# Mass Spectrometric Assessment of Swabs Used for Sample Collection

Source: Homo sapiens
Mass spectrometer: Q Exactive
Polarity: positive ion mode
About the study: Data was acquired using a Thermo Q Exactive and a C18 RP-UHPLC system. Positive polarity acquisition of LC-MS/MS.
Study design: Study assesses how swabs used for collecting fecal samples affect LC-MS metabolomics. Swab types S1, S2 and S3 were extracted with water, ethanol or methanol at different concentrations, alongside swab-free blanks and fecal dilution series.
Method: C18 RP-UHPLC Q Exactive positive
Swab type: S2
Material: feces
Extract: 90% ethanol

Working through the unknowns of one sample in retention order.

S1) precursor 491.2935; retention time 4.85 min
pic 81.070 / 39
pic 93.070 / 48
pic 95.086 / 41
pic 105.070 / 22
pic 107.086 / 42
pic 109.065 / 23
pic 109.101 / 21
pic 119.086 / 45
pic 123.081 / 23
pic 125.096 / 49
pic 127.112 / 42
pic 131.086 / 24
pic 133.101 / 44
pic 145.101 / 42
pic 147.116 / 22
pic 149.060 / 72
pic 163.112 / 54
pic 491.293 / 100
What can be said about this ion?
By mass alone: 163.112 C11H15O+, 145.101 C11H13+, 133.101 C10H13+, 131.086 C10H11+, 127.112 C8H15O+, 125.096 C8H13O+, 123.081 C8H11O+, 119.086 C9H11+, 109.101 C8H13+, 109.065 C7H9O+, 107.086 C8H11+, 105.070 C8H9+, 95.086 C7H11+, 93.070 C7H9+, 81.070 C6H9+.

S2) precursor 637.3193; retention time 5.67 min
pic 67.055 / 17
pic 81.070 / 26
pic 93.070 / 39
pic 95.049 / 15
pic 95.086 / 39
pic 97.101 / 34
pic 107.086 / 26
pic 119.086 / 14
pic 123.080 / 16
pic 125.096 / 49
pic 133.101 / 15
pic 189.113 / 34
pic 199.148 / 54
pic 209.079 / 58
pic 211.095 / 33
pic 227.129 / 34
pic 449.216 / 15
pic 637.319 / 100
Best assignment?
By mass alone: 133.101 C10H13+, 125.096 C8H13O+, 123.080 C8H11O+, 119.086 C9H11+, 107.086 C8H11+, 97.101 C7H13+, 95.086 C7H11+, 95.049 C6H7O+, 93.070 C7H9+, 81.070 C6H9+, 67.055 C5H7+. Ranked ion formulas (unconfirmed): C31H50NaO12+ (score 0.26, explains 100%).

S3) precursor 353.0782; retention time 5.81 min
pic 55.055 / 17 <C4H7+>
pic 57.070 / 45 <C4H9+>
pic 67.055 / 58 <C5H7+>
pic 69.070 / 28 <C5H9+>
pic 81.070 / 100 <C6H9+>
pic 83.086 / 39 <C6H11+>
pic 93.070 / 23 <C7H9+>
pic 95.086 / 100 <C7H11+>
pic 97.101 / 25 <C7H13+>
pic 105.034 / 16 <C7H5O+>
pic 107.086 / 25 <C8H11+>
pic 109.101 / 60 <C8H13+>
pic 121.101 / 23 <C9H13+>
pic 123.117 / 24
pic 135.117 / 20 <C10H15+>
pic 317.283 / 16
pic 335.295 / 63
pic 336.299 / 21
Identity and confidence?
Likely formula C18H18O5 ([M+K]+, ion C18H18KO5+). Confidence 0.77.

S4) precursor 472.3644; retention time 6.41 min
pic 81.070 / 11 <C6H9+>
pic 82.065 / 7 <C5H8N+>
pic 93.070 / 7 <C7H9+>
pic 94.065 / 8 <C6H8N+>
pic 95.049 / 4
pic 95.086 / 4 <C7H11+>
pic 107.086 / 3
pic 108.081 / 4
pic 109.101 / 4
pic 124.076 / 14 <C7H10NO+>
pic 136.076 / 8 <C8H10NO+>
pic 137.060 / 4
pic 142.086 / 56 <C7H12NO2+>
pic 154.086 / 100 <C8H12NO2+>
pic 172.097 / 11 <C8H14NO3+>
pic 424.344 / 4
pic 436.341 / 5 <C26H46NO4+>
pic 454.354 / 8 <C26H48NO5+>
Identity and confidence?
Tentatively the lipid Cer 26:2;O5 (C26H49NO6, [M+H]+). Confidence 0.57.

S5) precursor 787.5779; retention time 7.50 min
pic 57.071 / 34 <C4H9+>
pic 67.055 / 4
pic 69.070 / 6 <C5H9+>
pic 71.086 / 37 <C5H11+>
pic 74.969 / 3
pic 81.070 / 6 <C6H9+>
pic 83.086 / 4
pic 85.102 / 24 <C6H13+>
pic 87.044 / 23 <C4H7O2+>
pic 89.060 / 100 <C4H9O2+>
pic 116.142 / 3
pic 117.092 / 7 <C6H13O2+>
pic 133.086 / 49 <C6H13O3+>
pic 177.113 / 7 <C8H17O4+>
pic 184.074 / 6
pic 187.108 / 5
pic 333.062 / 4
pic 354.419 / 3
Which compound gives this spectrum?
Tentatively CCCCCCCCCCCCCCOCCOCCOCCOCCOCCOCCOCCOCCOCCOCCOCCOCCOCCO or a related isomer (C40H82O14, [M+H]+). Confidence 0.52.
Possible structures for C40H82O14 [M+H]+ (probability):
41% CCCCCCCCCCCCCCOCCOCCOCCOCCOCCOCCOCCOCCOCCOCCOCCOCCOCCO
59% none of these

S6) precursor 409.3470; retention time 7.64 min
pic 55.055 / 11 <C4H7+>
pic 57.070 / 19 <C4H9+>
pic 69.070 / 19 <C5H9+>
pic 71.086 / 20 <C5H11+>
pic 81.070 / 37 <C6H9+>
pic 83.086 / 29 <C6H11+>
pic 85.101 / 13 <C6H13+>
pic 89.060 / 24
pic 95.086 / 18 <C7H11+>
pic 97.101 / 10 <C7H13+>
pic 107.086 / 8 <C8H11+>
pic 109.101 / 11 <C8H13+>
pic 121.102 / 12 <C9H13+>
pic 133.086 / 12
pic 133.102 / 12 <C10H13+>
pic 157.102 / 10 <C12H13+>
pic 195.124 / 14
pic 409.349 / 100 <C29H45O+ precursor>
What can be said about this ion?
Ion formula probably C29H45O+. Possibly formed in the source. Confidence 0.89.

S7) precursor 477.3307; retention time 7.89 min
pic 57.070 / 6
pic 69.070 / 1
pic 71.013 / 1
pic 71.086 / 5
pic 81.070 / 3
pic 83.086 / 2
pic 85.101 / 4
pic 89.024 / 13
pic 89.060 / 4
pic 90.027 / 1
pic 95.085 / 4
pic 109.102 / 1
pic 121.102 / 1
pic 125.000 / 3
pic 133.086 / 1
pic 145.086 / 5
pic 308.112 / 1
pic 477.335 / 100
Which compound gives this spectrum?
By mass alone: 121.102 C9H13+, 109.102 C8H13+, 95.085 C7H11+, 89.060 C4H9O2+, 89.024 C3H5O3+, 85.101 C6H13+, 83.086 C6H11+, 81.070 C6H9+, 71.086 C5H11+, 71.013 C3H3O2+, 69.070 C5H9+, 57.070 C4H9+.

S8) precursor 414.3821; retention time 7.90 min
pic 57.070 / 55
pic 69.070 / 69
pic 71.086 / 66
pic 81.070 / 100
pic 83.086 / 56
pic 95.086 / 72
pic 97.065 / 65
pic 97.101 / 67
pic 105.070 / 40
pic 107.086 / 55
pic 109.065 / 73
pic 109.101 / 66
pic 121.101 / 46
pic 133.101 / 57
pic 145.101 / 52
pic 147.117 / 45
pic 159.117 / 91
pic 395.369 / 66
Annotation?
Ion formula probably C29H49O+. What was isolated is the M+1 isotope of that ion. Confidence 0.69.
